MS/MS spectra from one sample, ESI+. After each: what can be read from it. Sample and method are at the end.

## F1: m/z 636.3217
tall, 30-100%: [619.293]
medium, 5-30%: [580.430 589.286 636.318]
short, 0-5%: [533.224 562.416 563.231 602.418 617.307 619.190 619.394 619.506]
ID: Precursor loses NH3 to 619.293. Candidate ion formulas, none certain: C29H50NO14+ (score 0.48, explains 60%); C42H42N3O3+ (score 0.16, explains 60%). Retention time: 4.3 min.

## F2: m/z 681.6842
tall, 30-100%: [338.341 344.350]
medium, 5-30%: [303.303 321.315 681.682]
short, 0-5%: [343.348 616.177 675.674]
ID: Candidate ion formulas, none certain: C43H89N2O3+ (score 0.80, explains 84%). The first would be C43H88N2O3 as [M+H]+. If C43H89N2O3+: assigned ions: 344.350 C21H46NO2+, 338.341 C22H44NO+, 321.315 C22H41O+, 303.303 C22H39+. Retention time: 4.5 min.

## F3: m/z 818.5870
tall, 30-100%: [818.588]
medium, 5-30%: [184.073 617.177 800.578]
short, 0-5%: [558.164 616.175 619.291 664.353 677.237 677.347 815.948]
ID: Ion C44H85NO10P+, likely [M+H]+ of C44H84NO10P; structure open. A better scan would help confirm this. (p = 0.74). Retention time: 4.4 min.
Peak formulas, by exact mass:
818.588: C44H85NO10P+ (precursor)
800.578: C44H83NO9P+ loss of H2O
184.073: C5H15NO4P+

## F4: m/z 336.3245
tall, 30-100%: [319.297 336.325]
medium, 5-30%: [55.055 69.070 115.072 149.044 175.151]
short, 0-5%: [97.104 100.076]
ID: Ion formula C22H42NO+; adduct and structure open. A better scan would help confirm this. Retention time: 4.3 min.

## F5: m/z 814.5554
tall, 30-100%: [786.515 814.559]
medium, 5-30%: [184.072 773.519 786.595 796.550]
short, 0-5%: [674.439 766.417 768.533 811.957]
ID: Best ion formula, uncertain: C44H81NO10P+. Retention time: 4.3 min.

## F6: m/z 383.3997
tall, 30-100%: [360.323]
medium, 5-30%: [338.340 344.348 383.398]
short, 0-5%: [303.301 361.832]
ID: Ion formula C24H51N2O+; adduct and structure open. A better scan would help confirm this. Much of the strong signal is not assigned to this ion. Retention time: 4.5 min.

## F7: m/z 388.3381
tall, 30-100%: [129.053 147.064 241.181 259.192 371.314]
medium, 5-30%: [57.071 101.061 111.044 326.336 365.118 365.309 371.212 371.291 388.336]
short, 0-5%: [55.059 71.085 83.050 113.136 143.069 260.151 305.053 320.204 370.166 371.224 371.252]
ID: Best ion formula, uncertain: C22H46NO4+. (p = 0.79). Retention time: 4.2 min.
Chance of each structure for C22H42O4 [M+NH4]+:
Di(2-ethylhexyl) adipate, CCCCC(CC)COC(=O)CCCCC(=O)OCC(CC)CCCC: 19%
Dioctyl adipate, CCCCCCCCOC(=O)CCCCC(=O)OCCCCCCCC: 8%
none of these: 73%
Peak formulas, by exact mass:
371.314: C22H43O4+ loss of NH3
259.192: C14H27O4+ loss of C8H19N
147.064: C6H11O4+
129.053: C6H9O3+
111.044: C6H7O2+
101.061: C5H9O2+

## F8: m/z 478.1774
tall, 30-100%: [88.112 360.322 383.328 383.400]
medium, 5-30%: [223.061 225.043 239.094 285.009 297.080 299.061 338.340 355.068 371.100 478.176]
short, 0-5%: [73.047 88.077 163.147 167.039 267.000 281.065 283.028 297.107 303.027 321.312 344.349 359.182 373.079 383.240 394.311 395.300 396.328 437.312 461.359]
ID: Reads as siloxane background ion. A better scan would help confirm this. (p = 0.93). Retention time: 4.5 min.

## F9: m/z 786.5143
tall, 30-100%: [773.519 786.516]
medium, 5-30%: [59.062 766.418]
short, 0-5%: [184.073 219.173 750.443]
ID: Best ion formula, uncertain: C46H68N5O6+. Another ion of the same compound would help confirm this. Retention time: 4.3 min.

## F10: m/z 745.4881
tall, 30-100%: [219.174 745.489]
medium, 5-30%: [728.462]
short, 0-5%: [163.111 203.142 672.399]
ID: Tentatively CC(C)(C)c1cc(Cn2c(=O)n(Cc3cc(C(C)(C)C)c(O)c(C(C)(C)C)c3)c(=O)n(Cc3cc(C(C)(C)C)c(O)c(C(C)(C)C)c3)c2=O)ccc1O (C44H61N3O6, [M+NH4]+). Likely class: Benzene and substituted derivatives. (p = 0.67). Retention time: 4.2 min.
Chance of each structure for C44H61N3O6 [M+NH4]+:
CC(C)(C)c1cc(Cn2c(=O)n(Cc3cc(C(C)(C)C)c(O)c(C(C)(C)C)c3)c(=O)n(Cc3cc(C(C)(C)C)c(O)c(C(C)(C)C)c3)c2=O)ccc1O: 67%
none of these: 33%
Peak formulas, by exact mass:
745.489: C44H65N4O6+ (precursor)
728.462: C44H62N3O6+ loss of NH3
219.174: C15H23O+

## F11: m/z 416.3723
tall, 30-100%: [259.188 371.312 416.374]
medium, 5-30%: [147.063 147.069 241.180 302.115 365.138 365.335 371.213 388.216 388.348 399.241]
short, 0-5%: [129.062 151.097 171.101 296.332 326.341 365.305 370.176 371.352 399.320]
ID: Best ion formula, uncertain: C24H50NO4+. A better scan would help confirm this. (p = 0.79). Retention time: 4.2 min.
Peak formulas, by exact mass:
416.374: C24H50NO4+ (precursor)
371.312: C22H43O4+ loss of C2H7N
326.341: C21H44NO+ loss of C3H6O3
259.188: C14H27O4+ loss of C10H23N
171.101: C9H15O3+

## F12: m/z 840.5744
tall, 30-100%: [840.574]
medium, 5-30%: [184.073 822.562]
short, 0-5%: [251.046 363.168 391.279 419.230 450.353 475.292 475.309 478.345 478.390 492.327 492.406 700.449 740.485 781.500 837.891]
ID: Best ion formula, uncertain: C46H83NO10P+. (p = 0.83). Retention time: 4.1 min.
Peak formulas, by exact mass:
840.574: C46H83NO10P+ (precursor)
822.562: C46H81NO9P+ loss of H2O
781.500: C43H74O10P+ loss of C3H9N
740.485: C40H71NO9P+ loss of C6H12O
492.406: C30H54NO4+
478.390: C29H52NO4+
475.309: C28H43O6+
184.073: C5H15NO4P+

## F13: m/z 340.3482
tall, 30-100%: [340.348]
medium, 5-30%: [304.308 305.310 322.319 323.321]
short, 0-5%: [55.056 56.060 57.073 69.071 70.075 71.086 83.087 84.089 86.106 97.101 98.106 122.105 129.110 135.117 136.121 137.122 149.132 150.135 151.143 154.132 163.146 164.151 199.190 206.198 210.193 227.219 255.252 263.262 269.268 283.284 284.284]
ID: Precursor loses NH3 to 323.321, H2O + NH3 to 305.310, C4H8 to 284.284. Fragments with one fitting formula: 135.117 C10H15+, 97.101 C7H13+, 83.087 C6H11+, 71.086 C5H11+, 69.071 C5H9+. Retention time: 4.5 min.

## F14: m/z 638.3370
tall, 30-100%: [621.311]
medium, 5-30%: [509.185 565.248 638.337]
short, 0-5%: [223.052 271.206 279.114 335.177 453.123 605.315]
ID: Best ion formula, uncertain: C33H54NO7P2+. (p = 0.59). Retention time: 4.7 min.
Chance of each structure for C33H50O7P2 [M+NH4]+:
CC(C)(C)c1ccc(OP2OCC3(CO2)COP(=O)(Oc2ccc(C(C)(C)C)cc2C(C)(C)C)OC3)c(C(C)(C)C)c1: 39%
none of these: 61%
Peak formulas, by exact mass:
638.337: C33H54NO7P2+ (precursor)
621.311: C33H51O7P2+ loss of NH3
565.248: C29H43O7P2+ loss of C4H11N
509.185: C25H35O7P2+ loss of C8H19N
453.123: C21H27O7P2+ loss of C12H27N

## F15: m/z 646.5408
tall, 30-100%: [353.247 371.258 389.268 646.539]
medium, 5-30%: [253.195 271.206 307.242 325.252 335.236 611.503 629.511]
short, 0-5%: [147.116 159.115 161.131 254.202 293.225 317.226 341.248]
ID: Best ion formula, uncertain: C40H72NO5+. (p = 0.65). Retention time: 4.9 min.
Peak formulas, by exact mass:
646.539: C40H72NO5+ (precursor)
629.511: C40H69O5+ loss of NH3
611.503: C40H67O4+ loss of H2O + NH3
389.268: C24H37O4+
353.247: C24H33O2+
335.236: C24H31O+
325.252: C23H33O+
307.242: C23H31+
271.206: C19H27O+
253.195: C19H25+

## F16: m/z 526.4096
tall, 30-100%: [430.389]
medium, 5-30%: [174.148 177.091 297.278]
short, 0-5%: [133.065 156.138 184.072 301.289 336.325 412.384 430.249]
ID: Candidate ion formulas, none certain: C30H56NO6+ (score 0.80, explains 88%). If C30H56NO6+: fragment formulas: 430.389 C25H52NO4+, 297.278 C19H37O2+, 177.091 C11H13O2+, 174.148 C9H20NO2+, 156.138 C9H18NO+. Retention time: 4.3 min.

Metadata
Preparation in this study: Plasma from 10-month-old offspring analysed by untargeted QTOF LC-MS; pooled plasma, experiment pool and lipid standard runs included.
Study design: Mouse dams were fed control, Mediterranean or Western high-fat diets, with or without bisphenol A, before and during pregnancy and lactation. Offspring were weaned onto control diet and their plasma was profiled by untargeted LC-MS at 10 months. The study asks whether prenatal diet affects metabolic programming.
Run type: pooled QC
Data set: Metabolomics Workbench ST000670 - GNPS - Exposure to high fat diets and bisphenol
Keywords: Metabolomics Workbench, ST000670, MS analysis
